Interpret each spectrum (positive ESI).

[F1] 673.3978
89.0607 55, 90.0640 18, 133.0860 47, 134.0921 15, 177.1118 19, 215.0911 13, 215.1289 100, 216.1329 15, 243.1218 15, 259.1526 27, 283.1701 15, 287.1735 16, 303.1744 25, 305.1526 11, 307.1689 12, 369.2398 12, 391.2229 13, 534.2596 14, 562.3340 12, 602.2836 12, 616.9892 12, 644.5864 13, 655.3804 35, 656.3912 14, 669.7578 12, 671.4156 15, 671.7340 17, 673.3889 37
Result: Tentative composition C31H61O15+. A better scan would help confirm this. RT 4.0 min.

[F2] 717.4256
89.0584 14 "C4H9O2+", 131.0639 6, 133.0842 27 "C6H13O3+", 177.1106 12 "C8H17O4+", 215.1258 100 "C11H19O4+", 216.1288 15, 221.1418 7, 259.1542 16, 260.1577 6, 303.1761 18, 329.1944 9 "C17H29O6+", 337.1038 5 "C20H17O5+", 347.2009 11, 373.1994 6 "C22H29O5+", 373.2285 7, 389.2252 7 "C30H29+", 461.2751 5, 523.3083 8 "C25H47O11+", 527.3170 7, 630.3512 5, 670.8436 5, 674.3783 8, 679.2532 6, 699.3687 9, 699.4269 21, 700.4174 6, 701.3356 7, 717.4259 25 "C33H65O16+ precursor"
Result: Tentative composition C33H65O16+. RT 4.1 min.

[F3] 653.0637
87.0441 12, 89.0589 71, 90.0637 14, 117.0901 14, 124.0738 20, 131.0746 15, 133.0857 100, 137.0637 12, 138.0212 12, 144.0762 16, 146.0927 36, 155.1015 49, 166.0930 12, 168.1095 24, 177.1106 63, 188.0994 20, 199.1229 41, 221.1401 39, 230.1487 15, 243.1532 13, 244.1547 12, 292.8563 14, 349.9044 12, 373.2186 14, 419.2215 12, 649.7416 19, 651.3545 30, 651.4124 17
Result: Fragments with one fitting formula: 133.0857 C6H13O3+, 89.0589 C4H9O2+, 87.0441 C4H7O2+. Often a marker: 133.0857 (polyethylene glycol unit), 89.0589 (polyethylene glycol unit); isomers are possible. RT 4.1 min.

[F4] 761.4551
89.0573 12, 90.0559 6, 94.0695 5, 133.0851 48 "C6H13O3+", 177.1143 16, 185.1368 8, 191.1918 5, 215.1269 100 "C11H19O4+", 216.1298 8, 225.9659 6, 259.1539 20, 281.1296 7 "C22H17+", 300.0580 5, 303.1837 10, 304.1833 5, 304.3617 5, 353.2166 5 "C16H33O8+", 372.1950 7, 391.2372 8 "C30H31+", 520.1453 6, 626.2291 6, 655.1821 8, 655.3855 7 "C31H59O14+", 663.0802 6, 680.4188 6, 743.4427 35, 744.4435 5, 761.4623 18
Result: C35H69O17+; most likely C35H68O17 as [M+H]+. No structure assigned. A better scan would help confirm this. RT 4.1 min.
Structure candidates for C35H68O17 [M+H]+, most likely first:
O=C(O)CCCCCCCC(=O)OCCOCCOCCOCCOCCOCCOCCOCCOCCOCCOCCOCCOCCO (in silico): 0.15
not listed: 0.85

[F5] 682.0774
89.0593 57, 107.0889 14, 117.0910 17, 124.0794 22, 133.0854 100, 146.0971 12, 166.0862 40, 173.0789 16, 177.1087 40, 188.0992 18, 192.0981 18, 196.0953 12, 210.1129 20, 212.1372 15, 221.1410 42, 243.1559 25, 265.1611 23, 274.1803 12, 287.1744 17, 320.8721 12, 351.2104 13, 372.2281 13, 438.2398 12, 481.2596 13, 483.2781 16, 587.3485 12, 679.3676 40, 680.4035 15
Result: Fragments with one fitting formula: 166.0862 C9H12NO2+, 133.0854 C6H13O3+, 117.0910 C6H13O2+, 89.0593 C4H9O2+. Often a marker: 133.0854 (polyethylene glycol unit), 89.0593 (polyethylene glycol unit); isomers are possible. RT 4.1 min.

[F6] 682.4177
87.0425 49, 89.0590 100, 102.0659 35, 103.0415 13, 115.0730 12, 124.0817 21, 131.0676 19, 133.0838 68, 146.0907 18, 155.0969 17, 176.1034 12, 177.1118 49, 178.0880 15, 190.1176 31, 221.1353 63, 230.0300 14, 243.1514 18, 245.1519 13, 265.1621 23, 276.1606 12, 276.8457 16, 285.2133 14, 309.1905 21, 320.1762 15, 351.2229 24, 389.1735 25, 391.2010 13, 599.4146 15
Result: Fragments with one fitting formula: 146.0907 C5H12N3O2+, 89.0590 C4H9O2+, 87.0425 C4H7O2+. Often a marker: 89.0590 (polyethylene glycol unit); isomers are possible. RT 4.1 min.

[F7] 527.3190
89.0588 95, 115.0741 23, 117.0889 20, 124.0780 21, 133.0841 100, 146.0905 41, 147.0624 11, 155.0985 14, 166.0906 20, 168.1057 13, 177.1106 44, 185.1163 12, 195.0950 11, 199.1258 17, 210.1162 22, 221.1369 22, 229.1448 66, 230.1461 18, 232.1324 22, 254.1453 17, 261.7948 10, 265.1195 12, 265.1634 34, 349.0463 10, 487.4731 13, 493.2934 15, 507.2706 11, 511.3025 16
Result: Tentative composition C28H47O9+. A better scan would help confirm this. RT 4.1 min.

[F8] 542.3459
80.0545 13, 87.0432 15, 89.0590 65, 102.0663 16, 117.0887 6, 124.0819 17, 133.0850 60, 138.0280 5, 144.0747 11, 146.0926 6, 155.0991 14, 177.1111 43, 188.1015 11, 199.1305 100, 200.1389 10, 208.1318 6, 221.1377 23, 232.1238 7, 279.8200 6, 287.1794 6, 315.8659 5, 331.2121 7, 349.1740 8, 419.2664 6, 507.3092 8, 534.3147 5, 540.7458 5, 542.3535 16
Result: Fragments with one fitting formula: 144.0747 C5H10N3O2+, 89.0590 C4H9O2+, 87.0432 C4H7O2+. Often a marker: 89.0590 (polyethylene glycol unit); isomers are possible. RT 4.1 min.

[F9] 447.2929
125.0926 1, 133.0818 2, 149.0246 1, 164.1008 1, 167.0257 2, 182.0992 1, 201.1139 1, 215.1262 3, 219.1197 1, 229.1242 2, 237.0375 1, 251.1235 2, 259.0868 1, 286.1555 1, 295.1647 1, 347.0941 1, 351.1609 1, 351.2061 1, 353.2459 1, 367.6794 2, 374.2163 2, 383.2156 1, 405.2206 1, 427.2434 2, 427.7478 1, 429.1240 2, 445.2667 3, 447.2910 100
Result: Tentative composition C21H44NaO8+. Another ion of the same compound would help confirm this. RT 4.1 min.

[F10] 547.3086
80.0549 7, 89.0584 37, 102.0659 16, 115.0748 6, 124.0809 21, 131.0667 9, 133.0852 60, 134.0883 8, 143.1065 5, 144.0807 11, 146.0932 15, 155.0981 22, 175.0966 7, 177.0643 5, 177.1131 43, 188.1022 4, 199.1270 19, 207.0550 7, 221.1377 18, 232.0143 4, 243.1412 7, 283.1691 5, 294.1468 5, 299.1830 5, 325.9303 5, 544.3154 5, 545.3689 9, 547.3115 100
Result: Tentative composition C27H47O11+. A better scan would help confirm this. RT 4.1 min.

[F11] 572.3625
80.0542 6, 87.0442 11 "C4H7O2+", 89.0588 62 "C4H9O2+", 102.0682 21, 111.0719 8, 115.0744 8 "C6H11O2+", 124.0798 37, 133.0851 100 "C6H13O3+", 146.0901 9, 155.0966 9, 166.0889 9, 168.1044 21, 175.0952 7 "C8H15O4+", 177.1106 50 "C8H17O4+", 188.1033 19, 199.1232 31, 210.1170 11, 221.1366 20 "C10H21O5+", 229.1396 27, 230.1483 8, 236.1214 7, 243.1526 9, 254.1440 22, 265.1622 6 "C12H25O6+", 537.3453 12, 555.3371 16 "C26H51O12+ loss of NH3", 570.3134 9, 570.5651 8
Result: Tentative composition C26H54NO12+. A better scan would help confirm this. RT 4.2 min.

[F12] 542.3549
87.0395 6, 89.0592 12 "C4H9O2+", 90.0615 7, 124.0789 15, 133.0855 31 "C6H13O3+", 135.1002 8 "C6H15O3+", 140.0727 5, 142.0921 10, 149.0992 6, 155.1004 17, 175.0960 6 "C8H15O4+", 177.1131 30 "C11H15NO+•", 178.1176 10, 199.1306 100 "C11H19O3+", 200.1376 10, 221.1329 12, 229.1443 11 "C15H19NO+•", 230.1432 10, 302.6825 7, 405.8157 7, 430.2286 7, 505.2532 6, 507.3136 20 "C25H47O10+ loss of H2O + NH3", 509.3273 7, 537.7661 6, 539.3552 9, 540.3525 7, 542.3486 32 "C25H52NO11+ precursor"
Result: Tentative composition C25H52NO11+. A better scan would help confirm this. RT 4.2 min.

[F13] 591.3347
80.0544 18, 89.0586 31 "C4H9O2+", 102.0670 11, 117.0914 8, 124.0822 21, 131.0697 11 "C6H11O3+", 133.0848 79 "C6H13O3+", 134.0853 9, 137.0603 7, 144.0766 9, 146.0931 13, 155.0983 9, 166.0905 7, 169.1101 10, 177.1115 47 "C8H17O4+", 188.0982 11, 199.1262 25, 201.1389 6, 221.1392 13, 232.1247 8, 243.1576 10 "C13H23O4+", 276.1483 6, 349.1851 9 "C16H29O8+", 435.2196 8 "C20H35O10+", 569.3045 6, 588.3757 8, 589.3290 10, 591.3322 100
Result: Tentative composition C29H51O12+. A better scan would help confirm this. RT 4.2 min.

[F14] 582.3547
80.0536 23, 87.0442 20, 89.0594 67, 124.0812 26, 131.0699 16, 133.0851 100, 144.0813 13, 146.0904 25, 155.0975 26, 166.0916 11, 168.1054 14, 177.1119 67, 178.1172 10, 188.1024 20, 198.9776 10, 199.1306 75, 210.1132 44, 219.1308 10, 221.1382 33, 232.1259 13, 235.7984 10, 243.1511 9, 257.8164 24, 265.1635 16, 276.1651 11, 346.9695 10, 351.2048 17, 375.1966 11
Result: Fragments with one fitting formula: 146.0904 C5H12N3O2+, 131.0699 C6H11O3+, 89.0594 C4H9O2+, 87.0442 C4H7O2+. Often a marker: 89.0594 (polyethylene glycol unit); isomers are possible. RT 4.2 min.

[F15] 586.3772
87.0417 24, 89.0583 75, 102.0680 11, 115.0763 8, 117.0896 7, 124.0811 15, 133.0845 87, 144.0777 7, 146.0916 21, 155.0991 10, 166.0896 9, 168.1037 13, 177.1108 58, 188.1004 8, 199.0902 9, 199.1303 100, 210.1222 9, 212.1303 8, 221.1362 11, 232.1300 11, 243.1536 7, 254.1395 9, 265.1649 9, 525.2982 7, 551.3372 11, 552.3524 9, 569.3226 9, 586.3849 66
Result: Precursor loses H2O + NH3 to 551.3372. Fragments with one fitting formula: 89.0583 C4H9O2+. Often a marker: 89.0583 (polyethylene glycol unit); isomers are possible. RT 4.2 min.

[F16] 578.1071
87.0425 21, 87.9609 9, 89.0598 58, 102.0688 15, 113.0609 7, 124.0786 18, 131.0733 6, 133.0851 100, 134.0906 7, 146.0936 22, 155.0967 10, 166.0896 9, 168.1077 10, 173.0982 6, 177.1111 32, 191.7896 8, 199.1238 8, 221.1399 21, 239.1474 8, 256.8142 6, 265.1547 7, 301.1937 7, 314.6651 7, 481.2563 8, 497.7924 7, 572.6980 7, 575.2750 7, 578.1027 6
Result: Fragments with one fitting formula: 89.0598 C4H9O2+, 87.0425 C4H7O2+. Often a marker: 89.0598 (polyethylene glycol unit); isomers are possible. RT 4.2 min.

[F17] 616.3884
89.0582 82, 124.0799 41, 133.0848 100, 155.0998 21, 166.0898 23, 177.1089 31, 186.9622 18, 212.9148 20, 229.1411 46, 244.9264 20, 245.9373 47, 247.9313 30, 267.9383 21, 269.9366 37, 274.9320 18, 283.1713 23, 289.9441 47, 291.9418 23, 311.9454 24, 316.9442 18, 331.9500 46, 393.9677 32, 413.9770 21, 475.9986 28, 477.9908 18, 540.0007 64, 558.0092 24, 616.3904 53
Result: Tentative composition C28H58NO13+. A better scan would help confirm this. Some main peaks are unassigned, so the spectrum may be mixed. RT 4.2 min.

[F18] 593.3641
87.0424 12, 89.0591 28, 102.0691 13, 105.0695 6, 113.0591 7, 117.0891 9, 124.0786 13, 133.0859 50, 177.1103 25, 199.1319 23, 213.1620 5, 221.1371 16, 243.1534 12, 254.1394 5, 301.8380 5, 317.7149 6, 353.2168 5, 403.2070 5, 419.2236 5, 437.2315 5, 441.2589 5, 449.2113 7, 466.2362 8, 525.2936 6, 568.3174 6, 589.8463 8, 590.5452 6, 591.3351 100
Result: Fragments with one fitting formula: 133.0859 C6H13O3+, 105.0695 C8H9+, 89.0591 C4H9O2+, 87.0424 C4H7O2+. Often a marker: 133.0859 (polyethylene glycol unit), 89.0591 (polyethylene glycol unit); isomers are possible. RT 4.2 min.

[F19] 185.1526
81.0686 7 "C6H9+", 83.0474 5, 83.0852 26 "C6H11+", 95.0842 5 "C7H11+ loss of C4H10O2", 97.0657 10, 107.0822 5, 109.1018 10, 111.0810 16, 129.0913 8, 149.1308 60 "C11H17+ loss of 2 H2O", 167.0735 6, 167.1423 100 "C11H19O+ loss of H2O", 185.1531 31 "C11H21O2+ precursor"
Result: C11H21O2+; most likely C11H20O2 as [M+H]+. No structure assigned. Class: Lactones. RT 4.2 min.
Structure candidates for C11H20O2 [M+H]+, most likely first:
delta-Undecalactone, CCCCCCC1CCCC(=O)O1: 0.30
CCCCCCC1(C)CCC(=O)O1: 0.16
5-Hexyl-4-methyldihydrofuran-2(3H)-one, CCCCCCC1OC(=O)CC1C: 0.05
not listed: 0.49

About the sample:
Organism or sample type: Homo sapiens
Acquired on: maXis
Study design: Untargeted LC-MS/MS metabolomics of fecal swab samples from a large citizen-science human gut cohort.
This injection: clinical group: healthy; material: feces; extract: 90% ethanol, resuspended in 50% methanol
Study: AmericanGut3K dataset
